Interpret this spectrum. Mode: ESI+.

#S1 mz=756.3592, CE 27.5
strong (>30%): 55.055 [C4H7+] 83.050 [C5H7O+]
medium (5-30%): 81.034 [C5H5O+] 91.055 [C7H7+] 105.070 [C8H9+] 129.070 [C10H9+] 131.086 [C10H11+] 141.070 [C11H9+] 143.086 [C11H11+] 154.078 155.086 [C12H11+] 169.102 [C13H13+] 187.112 [C13H15O+] 197.096 [C14H13O+] 215.107 [C14H15O2+] 225.091 [C15H13O2+] 243.102 [C15H15O3+] 261.112 [C15H17O4+] 325.143 379.176 [C20H27O7+] 459.274 [C27H39O6+] 477.285 [C27H41O7+]
-> Ion formula probably C40H54NO13+. Confidence 0.78.

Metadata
Study organism: Helianthus annuus
Acquired on: Q Exactive
Dataset: Reference metabolome of Helianthus annuus, several tissues, redundant spectra removed
